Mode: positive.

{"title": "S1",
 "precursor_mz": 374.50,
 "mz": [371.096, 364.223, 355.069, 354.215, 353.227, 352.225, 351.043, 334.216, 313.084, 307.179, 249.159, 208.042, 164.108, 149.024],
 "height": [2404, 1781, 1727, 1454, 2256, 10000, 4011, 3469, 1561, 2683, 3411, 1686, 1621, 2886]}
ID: Likely siloxane background ion. This scan alone may not settle the call. Retention time: 6.7 min.

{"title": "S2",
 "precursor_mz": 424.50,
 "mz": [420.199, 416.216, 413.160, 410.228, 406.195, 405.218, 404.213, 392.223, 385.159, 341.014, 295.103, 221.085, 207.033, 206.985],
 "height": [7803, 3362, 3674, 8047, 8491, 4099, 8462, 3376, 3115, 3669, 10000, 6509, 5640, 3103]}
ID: Likely siloxane background ion. This scan alone may not settle the call. Retention time: 6.7 min.

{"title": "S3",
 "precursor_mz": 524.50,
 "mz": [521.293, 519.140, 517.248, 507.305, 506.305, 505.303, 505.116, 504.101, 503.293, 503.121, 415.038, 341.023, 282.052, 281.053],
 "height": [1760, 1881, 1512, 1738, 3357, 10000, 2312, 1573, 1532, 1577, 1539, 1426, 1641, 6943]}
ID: Likely siloxane background ion. This scan alone may not settle the call. Retention time: 6.7 min.

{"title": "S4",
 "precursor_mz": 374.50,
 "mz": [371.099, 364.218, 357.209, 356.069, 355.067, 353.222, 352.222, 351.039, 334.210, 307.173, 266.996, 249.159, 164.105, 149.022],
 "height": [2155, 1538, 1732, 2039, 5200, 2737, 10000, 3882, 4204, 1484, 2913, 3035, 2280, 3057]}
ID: Likely siloxane background ion. This scan alone may not settle the call. Retention time: 6.7 min.

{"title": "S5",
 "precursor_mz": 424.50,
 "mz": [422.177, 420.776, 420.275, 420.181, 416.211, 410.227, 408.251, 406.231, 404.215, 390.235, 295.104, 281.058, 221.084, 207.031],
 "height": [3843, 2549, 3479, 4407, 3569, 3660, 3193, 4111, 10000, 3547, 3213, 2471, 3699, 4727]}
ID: Likely siloxane background ion. This scan alone may not settle the call. Retention time: 6.7 min.

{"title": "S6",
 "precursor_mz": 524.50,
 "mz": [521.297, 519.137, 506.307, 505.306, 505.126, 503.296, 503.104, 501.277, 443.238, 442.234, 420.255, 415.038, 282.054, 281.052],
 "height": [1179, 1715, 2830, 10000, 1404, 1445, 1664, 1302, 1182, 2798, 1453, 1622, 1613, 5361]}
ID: Likely siloxane background ion. This scan alone may not settle the call. Retention time: 6.7 min.

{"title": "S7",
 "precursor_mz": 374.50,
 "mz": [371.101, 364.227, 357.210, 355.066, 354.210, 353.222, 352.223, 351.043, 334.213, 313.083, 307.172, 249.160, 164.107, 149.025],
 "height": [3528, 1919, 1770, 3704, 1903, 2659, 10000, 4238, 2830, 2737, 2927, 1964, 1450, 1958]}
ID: Likely siloxane background ion. This scan alone may not settle the call. Retention time: 6.7 min.

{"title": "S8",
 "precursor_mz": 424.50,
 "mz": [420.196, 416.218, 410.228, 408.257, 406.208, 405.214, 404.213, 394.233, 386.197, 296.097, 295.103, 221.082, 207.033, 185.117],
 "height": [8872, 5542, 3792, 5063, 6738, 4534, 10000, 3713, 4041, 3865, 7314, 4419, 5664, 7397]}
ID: Likely siloxane background ion. This scan alone may not settle the call. Retention time: 6.7 min.

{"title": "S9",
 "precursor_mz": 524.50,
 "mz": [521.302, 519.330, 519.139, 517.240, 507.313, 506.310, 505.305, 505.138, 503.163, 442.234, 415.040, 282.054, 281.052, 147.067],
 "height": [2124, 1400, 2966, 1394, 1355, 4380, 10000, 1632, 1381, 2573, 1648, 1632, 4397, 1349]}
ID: Likely siloxane background ion. This scan alone may not settle the call. Retention time: 6.7 min.

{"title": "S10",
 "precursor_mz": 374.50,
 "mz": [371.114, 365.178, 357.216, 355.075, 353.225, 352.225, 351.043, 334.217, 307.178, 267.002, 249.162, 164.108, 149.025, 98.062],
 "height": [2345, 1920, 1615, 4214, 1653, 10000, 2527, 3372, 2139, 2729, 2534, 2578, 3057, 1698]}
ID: Likely siloxane background ion. This scan alone may not settle the call. Retention time: 6.7 min.

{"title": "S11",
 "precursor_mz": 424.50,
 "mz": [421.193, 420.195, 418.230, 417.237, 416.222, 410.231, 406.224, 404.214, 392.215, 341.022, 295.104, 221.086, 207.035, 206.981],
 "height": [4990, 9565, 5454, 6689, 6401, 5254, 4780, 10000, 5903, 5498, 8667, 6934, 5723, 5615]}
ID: Likely siloxane background ion. This scan alone may not settle the call. Retention time: 6.7 min.

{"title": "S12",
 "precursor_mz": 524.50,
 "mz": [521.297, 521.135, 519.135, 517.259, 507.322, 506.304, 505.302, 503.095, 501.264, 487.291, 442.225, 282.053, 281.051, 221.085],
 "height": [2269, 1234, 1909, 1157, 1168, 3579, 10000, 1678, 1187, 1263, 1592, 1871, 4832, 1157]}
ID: Likely siloxane background ion. This scan alone may not settle the call. Retention time: 6.7 min.

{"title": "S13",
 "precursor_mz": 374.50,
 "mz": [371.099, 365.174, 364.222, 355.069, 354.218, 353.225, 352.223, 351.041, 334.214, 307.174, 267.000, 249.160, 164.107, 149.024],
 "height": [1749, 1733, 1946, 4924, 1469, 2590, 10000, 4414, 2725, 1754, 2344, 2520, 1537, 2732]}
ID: Likely siloxane background ion. This scan alone may not settle the call. Retention time: 6.7 min.

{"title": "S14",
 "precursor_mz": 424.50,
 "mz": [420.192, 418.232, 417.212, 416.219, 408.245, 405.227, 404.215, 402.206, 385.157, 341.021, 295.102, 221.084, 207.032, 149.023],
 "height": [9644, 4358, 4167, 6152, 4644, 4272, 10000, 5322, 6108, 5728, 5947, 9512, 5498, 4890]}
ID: Likely siloxane background ion. This scan alone may not settle the call. Retention time: 6.7 min.

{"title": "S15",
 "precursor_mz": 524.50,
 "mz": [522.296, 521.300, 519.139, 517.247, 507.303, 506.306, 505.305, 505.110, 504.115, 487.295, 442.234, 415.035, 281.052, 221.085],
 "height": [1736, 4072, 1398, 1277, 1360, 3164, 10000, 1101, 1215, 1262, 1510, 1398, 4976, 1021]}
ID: Likely siloxane background ion. This scan alone may not settle the call. Retention time: 6.7 min.

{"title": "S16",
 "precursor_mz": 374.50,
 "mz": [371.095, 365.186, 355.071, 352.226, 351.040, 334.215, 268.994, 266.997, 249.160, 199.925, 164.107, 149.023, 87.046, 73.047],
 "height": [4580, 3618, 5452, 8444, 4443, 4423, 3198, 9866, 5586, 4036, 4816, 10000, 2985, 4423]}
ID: Likely siloxane background ion. This scan alone may not settle the call. Retention time: 6.7 min.

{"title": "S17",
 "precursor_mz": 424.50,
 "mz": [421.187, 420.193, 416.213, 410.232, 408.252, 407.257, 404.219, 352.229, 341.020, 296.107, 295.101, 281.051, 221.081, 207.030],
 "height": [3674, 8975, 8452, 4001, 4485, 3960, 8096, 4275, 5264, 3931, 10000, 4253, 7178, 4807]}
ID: Likely siloxane background ion. This scan alone may not settle the call. Retention time: 6.7 min.

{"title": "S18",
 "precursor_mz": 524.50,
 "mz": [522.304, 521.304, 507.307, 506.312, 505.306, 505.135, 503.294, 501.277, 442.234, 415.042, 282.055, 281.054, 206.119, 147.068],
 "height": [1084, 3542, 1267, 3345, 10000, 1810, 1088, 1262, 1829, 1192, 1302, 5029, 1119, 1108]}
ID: Likely siloxane background ion. This scan alone may not settle the call. Retention time: 6.7 min.

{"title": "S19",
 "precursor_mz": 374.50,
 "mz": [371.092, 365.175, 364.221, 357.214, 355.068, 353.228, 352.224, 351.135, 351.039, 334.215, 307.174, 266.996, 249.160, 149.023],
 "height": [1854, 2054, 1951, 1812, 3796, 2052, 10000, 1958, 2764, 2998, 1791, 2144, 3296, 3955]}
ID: Likely siloxane background ion. This scan alone may not settle the call. Retention time: 6.8 min.

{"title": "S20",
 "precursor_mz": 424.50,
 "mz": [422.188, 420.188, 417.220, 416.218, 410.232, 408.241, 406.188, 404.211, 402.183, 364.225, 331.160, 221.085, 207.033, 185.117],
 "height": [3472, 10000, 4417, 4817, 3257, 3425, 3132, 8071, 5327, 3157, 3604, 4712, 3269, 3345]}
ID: Likely siloxane background ion. This scan alone may not settle the call. Retention time: 6.8 min.

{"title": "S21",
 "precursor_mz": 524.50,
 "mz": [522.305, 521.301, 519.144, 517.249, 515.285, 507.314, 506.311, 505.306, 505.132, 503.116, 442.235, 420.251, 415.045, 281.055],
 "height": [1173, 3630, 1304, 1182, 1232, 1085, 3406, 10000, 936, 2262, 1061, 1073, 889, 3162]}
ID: Likely siloxane background ion. This scan alone may not settle the call. Retention time: 6.8 min.

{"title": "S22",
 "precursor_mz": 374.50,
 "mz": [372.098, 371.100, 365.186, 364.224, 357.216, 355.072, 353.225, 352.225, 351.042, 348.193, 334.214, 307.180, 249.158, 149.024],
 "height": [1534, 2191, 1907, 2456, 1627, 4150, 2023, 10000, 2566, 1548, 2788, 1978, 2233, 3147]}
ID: Likely siloxane background ion. This scan alone may not settle the call. Retention time: 6.8 min.

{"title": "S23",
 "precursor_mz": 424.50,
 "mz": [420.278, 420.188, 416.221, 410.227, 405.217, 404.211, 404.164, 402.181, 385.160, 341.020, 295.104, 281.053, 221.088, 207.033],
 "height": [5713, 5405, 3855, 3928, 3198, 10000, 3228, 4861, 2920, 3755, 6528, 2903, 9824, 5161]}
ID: Likely siloxane background ion. This scan alone may not settle the call. Retention time: 6.8 min.

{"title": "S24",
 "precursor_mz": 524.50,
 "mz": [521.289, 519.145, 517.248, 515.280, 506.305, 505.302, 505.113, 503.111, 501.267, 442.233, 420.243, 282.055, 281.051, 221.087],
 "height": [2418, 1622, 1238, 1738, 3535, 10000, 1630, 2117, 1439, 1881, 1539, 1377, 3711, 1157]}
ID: Likely siloxane background ion. This scan alone may not settle the call. Retention time: 6.8 min.

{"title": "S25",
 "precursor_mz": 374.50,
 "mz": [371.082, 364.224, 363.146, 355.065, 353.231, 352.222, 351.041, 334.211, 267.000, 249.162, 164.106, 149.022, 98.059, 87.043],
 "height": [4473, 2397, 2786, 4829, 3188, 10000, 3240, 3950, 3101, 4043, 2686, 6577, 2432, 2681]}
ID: Likely siloxane background ion. This scan alone may not settle the call. Retention time: 6.8 min.

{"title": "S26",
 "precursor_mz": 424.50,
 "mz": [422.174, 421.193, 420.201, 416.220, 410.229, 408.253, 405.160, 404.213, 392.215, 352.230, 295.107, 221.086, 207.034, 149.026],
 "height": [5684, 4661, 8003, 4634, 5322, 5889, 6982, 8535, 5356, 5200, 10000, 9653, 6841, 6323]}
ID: Likely siloxane background ion. This scan alone may not settle the call. Retention time: 6.8 min.

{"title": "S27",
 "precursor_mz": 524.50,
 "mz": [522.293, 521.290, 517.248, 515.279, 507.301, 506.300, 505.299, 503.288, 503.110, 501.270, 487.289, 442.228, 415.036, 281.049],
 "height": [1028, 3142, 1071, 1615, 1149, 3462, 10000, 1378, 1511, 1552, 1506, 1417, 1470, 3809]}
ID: Likely siloxane background ion. This scan alone may not settle the call. Retention time: 6.8 min.

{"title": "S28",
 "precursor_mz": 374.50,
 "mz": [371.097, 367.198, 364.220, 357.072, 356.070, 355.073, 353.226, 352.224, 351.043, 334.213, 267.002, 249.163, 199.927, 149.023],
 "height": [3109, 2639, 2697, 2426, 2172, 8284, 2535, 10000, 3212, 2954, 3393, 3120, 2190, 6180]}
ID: Likely siloxane background ion. This scan alone may not settle the call. Retention time: 6.8 min.

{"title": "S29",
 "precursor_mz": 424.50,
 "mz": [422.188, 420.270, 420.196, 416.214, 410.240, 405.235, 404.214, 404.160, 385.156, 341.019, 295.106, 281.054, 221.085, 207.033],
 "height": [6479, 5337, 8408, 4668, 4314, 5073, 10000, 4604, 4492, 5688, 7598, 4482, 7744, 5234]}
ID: Likely siloxane background ion. This scan alone may not settle the call. Retention time: 6.8 min.

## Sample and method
Sample origin: Homo sapiens
Mass spectrometer: TripleTOF 5600+
Sample: material: serum; clinical group: NASH without carcinoma; method: SWATH positive mode
Study: Metabolomics and Lipidomics Screening Reveal Reprogrammed Signaling Pathways toward Cancer Development in Non-Alcoholic Steatohepatitis
MassIVE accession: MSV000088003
